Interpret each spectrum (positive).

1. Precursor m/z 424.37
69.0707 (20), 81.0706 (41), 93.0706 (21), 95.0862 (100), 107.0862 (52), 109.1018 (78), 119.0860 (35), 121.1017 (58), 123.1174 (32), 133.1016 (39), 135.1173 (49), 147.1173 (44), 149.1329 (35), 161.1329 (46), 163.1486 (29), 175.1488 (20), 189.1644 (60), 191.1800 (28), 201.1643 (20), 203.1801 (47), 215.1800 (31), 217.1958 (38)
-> Small ions: 163.1486 C12H19+, 161.1329 C12H17+, 149.1329 C11H17+, 147.1173 C11H15+, 135.1173 C10H15+, 133.1016 C10H13+, 123.1174 C9H15+, 119.0860 C9H11+, 109.1018 C8H13+, 107.0862 C8H11+, 95.0862 C7H11+, 93.0706 C7H9+, 81.0706 C6H9+, 69.0707 C5H9+. It comes off at 448 s.

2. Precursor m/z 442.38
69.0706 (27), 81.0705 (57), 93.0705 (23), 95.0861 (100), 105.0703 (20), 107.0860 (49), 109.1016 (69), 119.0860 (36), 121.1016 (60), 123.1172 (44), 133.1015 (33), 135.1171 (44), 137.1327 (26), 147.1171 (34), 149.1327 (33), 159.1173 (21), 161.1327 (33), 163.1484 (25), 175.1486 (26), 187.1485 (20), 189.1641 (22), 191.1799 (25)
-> Small ions: 163.1484 C12H19+, 161.1327 C12H17+, 159.1173 C12H15+, 149.1327 C11H17+, 147.1171 C11H15+, 137.1327 C10H17+, 135.1171 C10H15+, 133.1015 C10H13+, 123.1172 C9H15+, 119.0860 C9H11+, 109.1016 C8H13+, 107.0860 C8H11+, 105.0703 C8H9+, 95.0861 C7H11+, 93.0705 C7H9+, 81.0705 C6H9+, 69.0706 C5H9+. It comes off at 453 s.

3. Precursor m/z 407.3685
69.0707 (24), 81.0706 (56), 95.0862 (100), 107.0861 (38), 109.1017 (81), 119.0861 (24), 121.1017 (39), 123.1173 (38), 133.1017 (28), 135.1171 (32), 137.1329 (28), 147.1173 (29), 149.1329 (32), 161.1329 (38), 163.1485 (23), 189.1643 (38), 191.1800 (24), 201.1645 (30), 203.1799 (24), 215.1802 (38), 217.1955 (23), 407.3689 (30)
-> Small ions: 163.1485 C12H19+, 161.1329 C12H17+, 149.1329 C11H17+, 147.1173 C11H15+, 137.1329 C10H17+, 135.1171 C10H15+, 133.1017 C10H13+, 123.1173 C9H15+, 119.0861 C9H11+, 109.1017 C8H13+, 107.0861 C8H11+, 95.0862 C7H11+, 81.0706 C6H9+, 69.0707 C5H9+. It comes off at 454 s.

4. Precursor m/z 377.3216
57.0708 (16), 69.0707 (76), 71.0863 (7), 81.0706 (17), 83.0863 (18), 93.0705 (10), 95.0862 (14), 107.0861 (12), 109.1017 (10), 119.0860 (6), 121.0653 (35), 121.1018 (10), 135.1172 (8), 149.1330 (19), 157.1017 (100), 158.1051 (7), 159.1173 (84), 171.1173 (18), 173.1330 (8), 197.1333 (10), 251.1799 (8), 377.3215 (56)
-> Small ions: 173.1330 C13H17+, 171.1173 C13H15+, 159.1173 C12H15+, 157.1017 C12H13+, 149.1330 C11H17+, 135.1172 C10H15+, 121.0653 C8H9O+, 119.0860 C9H11+, 109.1017 C8H13+, 107.0861 C8H11+, 95.0862 C7H11+, 93.0705 C7H9+, 83.0863 C6H11+, 81.0706 C6H9+, 71.0863 C5H11+, 69.0707 C5H9+. It comes off at 443 s.

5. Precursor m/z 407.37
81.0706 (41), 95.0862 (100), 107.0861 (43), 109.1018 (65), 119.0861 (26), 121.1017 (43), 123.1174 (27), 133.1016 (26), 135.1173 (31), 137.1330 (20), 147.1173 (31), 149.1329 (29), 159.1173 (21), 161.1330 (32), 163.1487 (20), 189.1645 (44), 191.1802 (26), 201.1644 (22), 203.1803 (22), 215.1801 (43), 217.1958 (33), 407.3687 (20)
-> Small ions: 163.1487 C12H19+, 161.1330 C12H17+, 159.1173 C12H15+, 149.1329 C11H17+, 147.1173 C11H15+, 137.1330 C10H17+, 135.1173 C10H15+, 133.1016 C10H13+, 123.1174 C9H15+, 119.0861 C9H11+, 109.1018 C8H13+, 107.0861 C8H11+, 95.0862 C7H11+, 81.0706 C6H9+. It comes off at 447 s.

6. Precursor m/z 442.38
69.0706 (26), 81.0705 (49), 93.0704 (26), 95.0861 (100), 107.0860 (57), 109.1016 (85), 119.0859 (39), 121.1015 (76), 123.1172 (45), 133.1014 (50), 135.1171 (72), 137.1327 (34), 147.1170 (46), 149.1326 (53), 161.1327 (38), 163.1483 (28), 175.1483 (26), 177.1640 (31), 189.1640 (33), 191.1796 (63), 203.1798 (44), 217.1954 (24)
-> Small ions: 163.1483 C12H19+, 161.1327 C12H17+, 149.1326 C11H17+, 147.1170 C11H15+, 137.1327 C10H17+, 135.1171 C10H15+, 133.1014 C10H13+, 123.1172 C9H15+, 119.0859 C9H11+, 109.1016 C8H13+, 107.0860 C8H11+, 95.0861 C7H11+, 93.0704 C7H9+, 81.0705 C6H9+, 69.0706 C5H9+. It comes off at 449 s.

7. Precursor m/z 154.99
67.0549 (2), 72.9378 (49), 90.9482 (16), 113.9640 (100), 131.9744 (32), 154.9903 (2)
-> Reads as inorganic or metal-containing ion. Estimated probability 0.80. It comes off at 450 s.

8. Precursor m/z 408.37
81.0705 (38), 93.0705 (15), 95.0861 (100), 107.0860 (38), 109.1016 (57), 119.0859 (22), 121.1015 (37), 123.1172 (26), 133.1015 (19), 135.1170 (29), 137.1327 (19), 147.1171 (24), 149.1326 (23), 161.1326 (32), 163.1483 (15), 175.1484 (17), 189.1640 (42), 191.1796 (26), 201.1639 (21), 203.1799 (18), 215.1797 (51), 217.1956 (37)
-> Tentative composition C30H47+. The selected precursor is its M+1 isotope peak. Estimated probability 0.82. It comes off at 451 s.

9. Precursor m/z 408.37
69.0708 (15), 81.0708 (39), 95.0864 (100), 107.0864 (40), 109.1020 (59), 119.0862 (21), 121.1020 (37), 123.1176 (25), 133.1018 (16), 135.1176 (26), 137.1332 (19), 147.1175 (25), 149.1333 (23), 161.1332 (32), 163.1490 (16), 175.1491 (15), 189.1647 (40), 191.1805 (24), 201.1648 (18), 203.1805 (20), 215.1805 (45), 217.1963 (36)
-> Tentative composition C30H47+. The selected precursor is its M+1 isotope peak. Estimated probability 0.88. It comes off at 447 s.

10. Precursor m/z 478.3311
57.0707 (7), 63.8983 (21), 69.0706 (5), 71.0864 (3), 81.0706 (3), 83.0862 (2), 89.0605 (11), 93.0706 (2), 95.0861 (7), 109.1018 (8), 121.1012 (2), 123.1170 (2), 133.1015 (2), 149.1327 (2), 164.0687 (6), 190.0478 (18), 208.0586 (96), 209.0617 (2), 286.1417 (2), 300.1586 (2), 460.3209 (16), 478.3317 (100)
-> Small ions: 109.1018 C8H13+, 95.0861 C7H11+, 89.0605 C4H9O2+, 69.0706 C5H9+, 57.0707 C4H9+. It comes off at 455 s.

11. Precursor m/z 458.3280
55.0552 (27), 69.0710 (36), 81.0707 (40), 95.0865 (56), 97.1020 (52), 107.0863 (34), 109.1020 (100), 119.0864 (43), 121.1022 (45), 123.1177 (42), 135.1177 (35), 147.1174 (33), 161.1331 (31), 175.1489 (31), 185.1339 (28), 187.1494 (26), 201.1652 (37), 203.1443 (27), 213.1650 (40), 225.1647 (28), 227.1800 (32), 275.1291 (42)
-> Small ions: 161.1331 C12H17+, 147.1174 C11H15+, 135.1177 C10H15+, 119.0864 C9H11+, 109.1020 C8H13+, 107.0863 C8H11+, 97.1020 C7H13+, 81.0707 C6H9+. It comes off at 447 s.

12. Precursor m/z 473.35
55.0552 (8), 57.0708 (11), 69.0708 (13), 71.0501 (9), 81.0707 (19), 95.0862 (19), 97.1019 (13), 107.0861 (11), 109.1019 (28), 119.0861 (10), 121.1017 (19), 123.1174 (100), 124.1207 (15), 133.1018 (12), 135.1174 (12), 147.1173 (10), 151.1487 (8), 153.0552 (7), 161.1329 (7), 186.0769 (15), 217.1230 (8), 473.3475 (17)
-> Small ions: 161.1329 C12H17+, 153.0552 C8H9O3+, 151.1487 C11H19+, 147.1173 C11H15+, 135.1174 C10H15+, 133.1018 C10H13+, 123.1174 C9H15+, 119.0861 C9H11+, 109.1019 C8H13+, 107.0861 C8H11+, 97.1019 C7H13+, 95.0862 C7H11+, 81.0707 C6H9+. It comes off at 454 s.

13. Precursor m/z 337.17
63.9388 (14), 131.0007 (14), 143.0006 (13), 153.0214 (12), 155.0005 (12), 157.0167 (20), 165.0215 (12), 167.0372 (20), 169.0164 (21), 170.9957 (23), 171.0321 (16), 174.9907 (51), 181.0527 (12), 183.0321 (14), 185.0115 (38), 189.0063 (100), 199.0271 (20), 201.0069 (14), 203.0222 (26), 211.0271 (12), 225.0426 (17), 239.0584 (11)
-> Likely nickel adduct ion: NiC15H35O2S+. Estimated probability 0.66. It comes off at 445 s.

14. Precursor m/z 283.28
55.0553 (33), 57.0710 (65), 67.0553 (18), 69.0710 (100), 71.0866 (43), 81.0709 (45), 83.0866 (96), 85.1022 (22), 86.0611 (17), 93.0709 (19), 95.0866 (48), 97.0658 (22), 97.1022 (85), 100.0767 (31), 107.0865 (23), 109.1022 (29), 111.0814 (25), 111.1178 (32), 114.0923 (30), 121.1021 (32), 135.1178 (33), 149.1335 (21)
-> Not annotated. It comes off at 444 s.

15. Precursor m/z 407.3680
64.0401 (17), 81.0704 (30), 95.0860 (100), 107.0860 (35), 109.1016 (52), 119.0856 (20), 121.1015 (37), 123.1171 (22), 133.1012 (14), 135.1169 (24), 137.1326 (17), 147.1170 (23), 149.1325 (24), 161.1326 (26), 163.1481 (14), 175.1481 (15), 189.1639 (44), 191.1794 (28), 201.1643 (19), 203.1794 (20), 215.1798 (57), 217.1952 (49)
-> Small ions: 163.1481 C12H19+, 161.1326 C12H17+, 149.1325 C11H17+, 147.1170 C11H15+, 137.1326 C10H17+, 135.1169 C10H15+, 133.1012 C10H13+, 123.1171 C9H15+, 119.0856 C9H11+, 109.1016 C8H13+, 107.0860 C8H11+, 95.0860 C7H11+, 81.0704 C6H9+. It comes off at 450 s.

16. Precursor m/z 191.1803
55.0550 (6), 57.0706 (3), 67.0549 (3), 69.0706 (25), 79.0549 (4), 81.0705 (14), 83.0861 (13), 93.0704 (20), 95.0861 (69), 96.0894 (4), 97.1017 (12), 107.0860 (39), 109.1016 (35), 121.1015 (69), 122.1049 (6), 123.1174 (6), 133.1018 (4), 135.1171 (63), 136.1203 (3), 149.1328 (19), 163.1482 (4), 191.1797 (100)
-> Small ions: 163.1482 C12H19+, 149.1328 C11H17+, 135.1171 C10H15+, 133.1018 C10H13+, 123.1174 C9H15+, 109.1016 C8H13+, 107.0860 C8H11+, 97.1017 C7H13+, 95.0861 C7H11+, 93.0704 C7H9+, 83.0861 C6H11+, 81.0705 C6H9+, 79.0549 C6H7+, 69.0706 C5H9+, 55.0550 C4H7+. It comes off at 449 s.

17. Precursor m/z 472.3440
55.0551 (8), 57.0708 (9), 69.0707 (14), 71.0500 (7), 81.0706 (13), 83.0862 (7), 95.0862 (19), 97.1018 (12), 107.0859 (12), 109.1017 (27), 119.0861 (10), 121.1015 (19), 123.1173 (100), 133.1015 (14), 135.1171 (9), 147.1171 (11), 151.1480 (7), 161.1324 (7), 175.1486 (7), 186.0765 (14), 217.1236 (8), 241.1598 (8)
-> Small ions: 161.1324 C12H17+, 151.1480 C11H19+, 147.1171 C11H15+, 135.1171 C10H15+, 133.1015 C10H13+, 123.1173 C9H15+, 119.0861 C9H11+, 109.1017 C8H13+, 107.0859 C8H11+, 97.1018 C7H13+, 95.0862 C7H11+, 83.0862 C6H11+, 81.0706 C6H9+, 71.0500 C4H7O+. It comes off at 454 s.

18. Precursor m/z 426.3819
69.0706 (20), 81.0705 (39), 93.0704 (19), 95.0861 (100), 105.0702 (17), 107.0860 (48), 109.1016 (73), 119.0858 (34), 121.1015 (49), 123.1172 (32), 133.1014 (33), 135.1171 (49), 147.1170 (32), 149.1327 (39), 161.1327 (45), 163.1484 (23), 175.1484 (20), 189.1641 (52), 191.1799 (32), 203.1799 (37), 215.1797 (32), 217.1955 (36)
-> Small ions: 163.1484 C12H19+, 161.1327 C12H17+, 149.1327 C11H17+, 147.1170 C11H15+, 135.1171 C10H15+, 133.1014 C10H13+, 123.1172 C9H15+, 119.0858 C9H11+, 109.1016 C8H13+, 107.0860 C8H11+, 105.0702 C8H9+, 95.0861 C7H11+, 93.0704 C7H9+, 81.0705 C6H9+, 69.0706 C5H9+. It comes off at 448 s.

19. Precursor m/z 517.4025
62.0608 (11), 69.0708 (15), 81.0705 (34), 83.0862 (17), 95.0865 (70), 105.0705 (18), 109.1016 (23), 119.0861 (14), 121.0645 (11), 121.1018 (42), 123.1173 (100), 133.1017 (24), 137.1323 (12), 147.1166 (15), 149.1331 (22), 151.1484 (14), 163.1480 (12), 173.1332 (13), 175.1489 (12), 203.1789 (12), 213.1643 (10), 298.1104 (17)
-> Small ions: 173.1332 C13H17+, 163.1480 C12H19+, 151.1484 C11H19+, 149.1331 C11H17+, 147.1166 C11H15+, 137.1323 C10H17+, 133.1017 C10H13+, 123.1173 C9H15+, 119.0861 C9H11+, 109.1016 C8H13+, 105.0705 C8H9+, 83.0862 C6H11+, 81.0705 C6H9+, 62.0608 C2H8NO+. It comes off at 454 s.

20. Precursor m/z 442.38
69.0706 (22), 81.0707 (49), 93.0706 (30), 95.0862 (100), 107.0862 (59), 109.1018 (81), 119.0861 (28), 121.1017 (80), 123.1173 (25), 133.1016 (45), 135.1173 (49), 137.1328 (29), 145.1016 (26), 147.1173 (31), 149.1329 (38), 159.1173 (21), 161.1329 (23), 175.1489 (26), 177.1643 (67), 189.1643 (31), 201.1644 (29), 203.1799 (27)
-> Small ions: 161.1329 C12H17+, 159.1173 C12H15+, 149.1329 C11H17+, 147.1173 C11H15+, 145.1016 C11H13+, 137.1328 C10H17+, 135.1173 C10H15+, 133.1016 C10H13+, 123.1173 C9H15+, 119.0861 C9H11+, 109.1018 C8H13+, 107.0862 C8H11+, 95.0862 C7H11+, 93.0706 C7H9+, 81.0707 C6H9+, 69.0706 C5H9+. It comes off at 446 s.

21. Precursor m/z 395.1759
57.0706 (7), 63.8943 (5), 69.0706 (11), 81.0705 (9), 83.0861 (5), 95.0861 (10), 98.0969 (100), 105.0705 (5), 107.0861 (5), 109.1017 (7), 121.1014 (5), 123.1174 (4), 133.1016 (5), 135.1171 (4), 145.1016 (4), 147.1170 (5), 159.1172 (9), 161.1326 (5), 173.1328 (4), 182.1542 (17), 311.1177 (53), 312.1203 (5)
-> Small ions: 159.1172 C12H15+, 109.1017 C8H13+, 107.0861 C8H11+, 105.0705 C8H9+, 98.0969 C6H12N+, 95.0861 C7H11+, 83.0861 C6H11+, 81.0705 C6H9+, 69.0706 C5H9+, 57.0706 C4H9+. It comes off at 451 s.

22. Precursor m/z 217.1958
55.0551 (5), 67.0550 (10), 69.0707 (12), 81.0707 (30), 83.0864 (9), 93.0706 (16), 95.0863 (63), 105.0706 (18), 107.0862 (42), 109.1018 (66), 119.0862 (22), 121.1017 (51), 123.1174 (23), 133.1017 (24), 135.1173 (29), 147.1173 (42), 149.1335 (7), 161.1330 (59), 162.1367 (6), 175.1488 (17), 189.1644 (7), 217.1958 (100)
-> Possibly a dimer of the ion at 109.1018. Small ions: 161.1330 C12H17+, 147.1173 C11H15+, 135.1173 C10H15+, 133.1017 C10H13+, 123.1174 C9H15+, 119.0862 C9H11+, 109.1018 C8H13+, 107.0862 C8H11+, 105.0706 C8H9+, 95.0863 C7H11+, 93.0706 C7H9+, 81.0707 C6H9+, 67.0550 C5H7+. It comes off at 447 s.

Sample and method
Organism or sample type: Euphorbiaceae
Instrument: Q-Exactive Plus
Preparation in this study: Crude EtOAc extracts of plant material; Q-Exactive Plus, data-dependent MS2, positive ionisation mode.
Material: plant crude extract
Extract: ethyl acetate
Method: Q-Exactive Plus, ddMS2, positive mode
Setting: New Caledonia
Study: New Caledonian Euphorbiaceae part1
